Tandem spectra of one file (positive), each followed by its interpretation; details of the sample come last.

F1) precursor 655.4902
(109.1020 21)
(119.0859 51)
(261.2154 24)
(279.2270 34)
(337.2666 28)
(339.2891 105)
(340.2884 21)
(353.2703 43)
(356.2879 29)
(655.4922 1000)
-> Best ion formula, uncertain: C39H68NaO6+. This scan alone may not settle the call. Eluted at 10.4 min.

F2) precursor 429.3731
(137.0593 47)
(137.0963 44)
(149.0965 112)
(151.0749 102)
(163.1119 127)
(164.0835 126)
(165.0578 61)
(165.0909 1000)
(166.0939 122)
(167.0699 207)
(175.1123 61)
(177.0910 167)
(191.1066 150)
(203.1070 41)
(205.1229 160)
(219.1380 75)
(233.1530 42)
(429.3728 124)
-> Best ion formula, uncertain: C29H49O2+. Eluted at 10.7 min.
Peak assignments: 137.0593 C8H9O2+; 137.0963 C9H13O+; 149.0965 C10H13O+; 151.0749 C9H11O2+; 163.1119 C11H15O+; 164.0835 C10H12O2+•; 165.0909 C10H13O2+; 175.1123 C12H15O+; 177.0910 C11H13O2+; 191.1066 C12H15O2+; 203.1070 C13H15O2+; 205.1229 C13H17O2+; 219.1380 C14H19O2+; 233.1530 C15H21O2+ loss of C14H28; 429.3728 C29H49O2+ (precursor)
Structure candidates, most likely first: Cc1c(C)c2c(c(C)c1O)C=CC(C)(CCCC(C)CCCC(C)CCCC(C)C)O2 as [M+H]+ 0.30; Tocopherylquinone, CC1=C(C)C(=O)C(CCC(C)(O)CCCC(C)CCCC(C)CCCC(C)C)=C(C)C1=O as [M+H-H2O]+ 0.07; something else 0.63

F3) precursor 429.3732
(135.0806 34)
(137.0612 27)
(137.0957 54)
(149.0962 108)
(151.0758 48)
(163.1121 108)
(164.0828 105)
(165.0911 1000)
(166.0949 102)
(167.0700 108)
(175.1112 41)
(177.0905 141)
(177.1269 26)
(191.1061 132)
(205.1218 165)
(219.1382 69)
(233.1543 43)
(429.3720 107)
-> C29H49O2+; most likely C29H48O2 as [M+H]+. No structure assigned. Eluted at 10.7 min.
Peak assignments: 137.0957 C9H13O+; 149.0962 C10H13O+; 151.0758 C9H11O2+; 163.1121 C11H15O+; 164.0828 C10H12O2+•; 165.0911 C10H13O2+; 175.1112 C12H15O+; 177.0905 C11H13O2+; 191.1061 C12H15O2+; 205.1218 C13H17O2+; 219.1382 C14H19O2+; 233.1543 C15H21O2+ loss of C14H28; 429.3720 C29H49O2+ (precursor)
Structure candidates for C29H48O2 [M+H]+, most likely first: C=C(C)CCCC(C)CCCC(C)CCCC1(C)CCc2c(C)c(O)c(C)c(C)c2O1 0.30; C=C(C)C(CCC(C)CCCC(C)C)CCC1(C)CCc2c(C)c(O)c(C)c(C)c2O1 0.03; something else 0.67

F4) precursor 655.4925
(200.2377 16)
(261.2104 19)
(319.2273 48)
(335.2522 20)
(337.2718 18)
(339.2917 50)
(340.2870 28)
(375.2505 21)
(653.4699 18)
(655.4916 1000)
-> Best ion formula, uncertain: C39H68NaO6+. This scan alone may not settle the call. Eluted at 10.8 min.

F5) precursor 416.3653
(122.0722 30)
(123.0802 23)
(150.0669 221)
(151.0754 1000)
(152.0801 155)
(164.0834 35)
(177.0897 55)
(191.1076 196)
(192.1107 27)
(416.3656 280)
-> Tentative formulas, best first: C24H51NO2P+ 0.17. Eluted at 10.8 min.

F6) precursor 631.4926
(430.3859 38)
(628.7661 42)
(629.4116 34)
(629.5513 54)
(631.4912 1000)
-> Composition C37H68NaO6+; not identified further. This scan alone may not settle the call. Eluted at 11.1 min.

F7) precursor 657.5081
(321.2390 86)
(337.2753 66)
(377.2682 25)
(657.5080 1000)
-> C39H70NaO6+; most likely C39H70O6 as [M+Na]+. No structure assigned. Eluted at 11.1 min.

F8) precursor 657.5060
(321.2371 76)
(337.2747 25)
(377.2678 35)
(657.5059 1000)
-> C39H70NaO6+; most likely C39H70O6 as [M+Na]+. No structure assigned. Eluted at 11.1 min.

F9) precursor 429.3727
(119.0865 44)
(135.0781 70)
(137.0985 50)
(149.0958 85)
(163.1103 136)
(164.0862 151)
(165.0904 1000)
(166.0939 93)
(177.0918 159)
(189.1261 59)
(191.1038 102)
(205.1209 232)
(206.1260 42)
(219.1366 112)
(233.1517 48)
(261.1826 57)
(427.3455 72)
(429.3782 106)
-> Composition C29H49O2+; not identified further. Likely class: Prenol lipids. This scan alone may not settle the call. Eluted at 11.3 min.
Peak assignments: 119.0865 C9H11+; 149.0958 C10H13O+; 165.0904 C10H13O2+; 177.0918 C11H13O2+; 429.3782 C29H49O2+ (precursor)
Structure candidates for C29H48O2 [M+H]+, most likely first: Cc1c(C)c2c(c(C)c1O)CCC(C)(C=CCC(C)CCCC(C)CCCC(C)C)O2 0.23; something else 0.77

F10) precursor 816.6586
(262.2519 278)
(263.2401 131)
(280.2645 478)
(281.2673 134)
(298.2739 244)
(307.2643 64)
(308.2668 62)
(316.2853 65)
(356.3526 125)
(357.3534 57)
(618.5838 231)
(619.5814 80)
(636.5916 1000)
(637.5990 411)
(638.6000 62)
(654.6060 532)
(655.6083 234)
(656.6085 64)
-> Tentatively the lipid HexCer 40:1;O4 (C46H89NO10, [M+H]+). Eluted at 11.4 min.
Peak assignments: 280.2645 C18H34NO+; 298.2739 C18H36NO2+; 307.2643 C20H35O2+; 316.2853 C18H38NO3+; 356.3526 C22H46NO2+; 618.5838 C40H76NO3+ loss of C6H14O7; 619.5814 C44H75O+ loss of C2H15NO9; 636.5916 C40H78NO4+ loss of C6H12O6; 654.6060 C40H80NO5+ loss of C6H10O5

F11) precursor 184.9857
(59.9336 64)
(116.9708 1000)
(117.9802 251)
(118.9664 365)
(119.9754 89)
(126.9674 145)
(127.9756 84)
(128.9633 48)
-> Reads as inorganic or metal-containing ion. Eluted at 11.4 min.

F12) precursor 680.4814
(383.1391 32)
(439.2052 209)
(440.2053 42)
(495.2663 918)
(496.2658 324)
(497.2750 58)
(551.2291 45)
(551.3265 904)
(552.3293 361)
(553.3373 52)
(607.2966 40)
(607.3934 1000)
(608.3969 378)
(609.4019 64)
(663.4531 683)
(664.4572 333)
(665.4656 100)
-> Likely Tris(2,4-di-tert-butylphenyl)phosphate, CC(C)(C)c1ccc(OP(=O)(Oc2ccc(C(C)(C)C)cc2C(C)(C)C)Oc2ccc(C(C)(C)C)cc2C(C)(C)C)c(C(C)(C)C)c1 (C42H63O4P, [M+NH4]+). Eluted at 11.8 min.
Peak assignments: 439.2052 C26H32O4P+; 495.2663 C30H40O4P+ loss of C12H27N; 607.3934 C38H56O4P+ loss of C4H11N; 663.4531 C42H64O4P+ loss of NH3
Structure candidates for C42H63O4P [M+NH4]+, most likely first: Tris(2,4-di-tert-butylphenyl)phosphate, CC(C)(C)c1ccc(OP(=O)(Oc2ccc(C(C)(C)C)cc2C(C)(C)C)Oc2ccc(C(C)(C)C)cc2C(C)(C)C)c(C(C)(C)C)c1 0.80; something else 0.20

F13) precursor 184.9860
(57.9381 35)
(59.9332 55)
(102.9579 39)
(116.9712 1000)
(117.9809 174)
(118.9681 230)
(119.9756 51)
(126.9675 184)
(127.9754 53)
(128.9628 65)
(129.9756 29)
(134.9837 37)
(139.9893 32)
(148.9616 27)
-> Reads as inorganic or metal-containing ion. Eluted at 11.9 min.

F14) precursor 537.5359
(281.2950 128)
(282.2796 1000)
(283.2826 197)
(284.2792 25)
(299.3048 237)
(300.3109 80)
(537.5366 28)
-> Tentatively N-[2-(hexadecanoylamino)ethyl]hexadecanamide, CCCCCCCCCCCCCCCC(=O)NCCNC(=O)CCCCCCCCCCCCCCC or a related isomer (C34H68N2O2, [M+H]+). Eluted at 11.9 min.
Peak assignments: 281.2950 C18H37N2+; 282.2796 C18H36NO+; 537.5366 C34H69N2O2+ (precursor)
Structure candidates for C34H68N2O2 [M+H]+, most likely first: N-[2-(hexadecanoylamino)ethyl]hexadecanamide, CCCCCCCCCCCCCCCC(=O)NCCNC(=O)CCCCCCCCCCCCCCC 0.68; something else 0.32

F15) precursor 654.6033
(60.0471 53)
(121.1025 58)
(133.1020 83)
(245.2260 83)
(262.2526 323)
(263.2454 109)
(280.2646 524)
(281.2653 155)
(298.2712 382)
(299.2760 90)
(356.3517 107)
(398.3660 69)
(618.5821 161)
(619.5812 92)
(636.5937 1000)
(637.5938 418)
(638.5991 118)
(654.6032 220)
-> Precursor loses H2O to 636.5937, 2 H2O to 618.5821. Eluted at 12.3 min.

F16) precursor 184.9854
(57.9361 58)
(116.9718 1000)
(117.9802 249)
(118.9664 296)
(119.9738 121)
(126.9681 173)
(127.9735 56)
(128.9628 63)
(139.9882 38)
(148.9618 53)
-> Reads as inorganic or metal-containing ion. Eluted at 12.4 min.

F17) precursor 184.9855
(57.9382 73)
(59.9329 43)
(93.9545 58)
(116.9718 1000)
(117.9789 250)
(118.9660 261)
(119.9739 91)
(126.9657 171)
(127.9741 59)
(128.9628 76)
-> Reads as inorganic or metal-containing ion. Eluted at 12.9 min.

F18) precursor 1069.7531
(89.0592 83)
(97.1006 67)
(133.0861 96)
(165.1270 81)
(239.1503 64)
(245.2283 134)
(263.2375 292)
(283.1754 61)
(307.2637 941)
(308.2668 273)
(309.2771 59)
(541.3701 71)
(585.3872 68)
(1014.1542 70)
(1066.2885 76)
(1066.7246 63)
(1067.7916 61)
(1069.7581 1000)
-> Fragments with one fitting formula: 133.0861 C6H13O3+, 89.0592 C4H9O2+. Eluted at 13.0 min.

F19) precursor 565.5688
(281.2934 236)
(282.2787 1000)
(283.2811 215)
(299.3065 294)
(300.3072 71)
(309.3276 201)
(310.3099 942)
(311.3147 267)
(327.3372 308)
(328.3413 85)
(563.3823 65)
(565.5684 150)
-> Tentatively N-[2-(hexadecanoylamino)ethyl]octadecanamide, CCCCCCCCCCCCCCCCCC(=O)NCCNC(=O)CCCCCCCCCCCCCCC or a related isomer (C36H72N2O2, [M+H]+). Eluted at 13.1 min.
Peak assignments: 282.2787 C18H36NO+; 299.3065 C18H39N2O+; 309.3276 C20H41N2+; 310.3099 C20H40NO+; 327.3372 C20H43N2O+; 565.5684 C36H73N2O2+ (precursor)
Structure candidates for C36H72N2O2 [M+H]+, most likely first: N-[2-(hexadecanoylamino)ethyl]octadecanamide, CCCCCCCCCCCCCCCCCC(=O)NCCNC(=O)CCCCCCCCCCCCCCC 0.64; something else 0.36

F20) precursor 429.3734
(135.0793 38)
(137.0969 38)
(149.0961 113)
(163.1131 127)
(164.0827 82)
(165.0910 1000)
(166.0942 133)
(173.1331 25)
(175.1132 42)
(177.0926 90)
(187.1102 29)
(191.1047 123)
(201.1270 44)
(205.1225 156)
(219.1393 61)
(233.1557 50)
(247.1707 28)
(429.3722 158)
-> Composition C29H49O2+; not identified further. This scan alone may not settle the call. Eluted at 13.2 min.
Peak assignments: 149.0961 C10H13O+; 165.0910 C10H13O2+; 201.1270 C14H17O+; 205.1225 C13H17O2+; 429.3722 C29H49O2+ (precursor)

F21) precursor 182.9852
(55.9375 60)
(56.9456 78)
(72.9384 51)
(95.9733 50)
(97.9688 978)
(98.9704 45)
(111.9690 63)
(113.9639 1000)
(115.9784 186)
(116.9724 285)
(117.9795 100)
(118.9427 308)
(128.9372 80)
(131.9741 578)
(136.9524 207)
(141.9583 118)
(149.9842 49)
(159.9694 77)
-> Reads as inorganic or metal-containing ion. Eluted at 13.4 min.

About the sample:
Source given for the study: food metagenome
Instrument: maXis
Method: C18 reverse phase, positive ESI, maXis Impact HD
Extract: ethanol-water
Material: food
Project: GFOP - Food - Plate1-26;28
Keywords: Food, Global FoodOmics, GFOP, Beverage
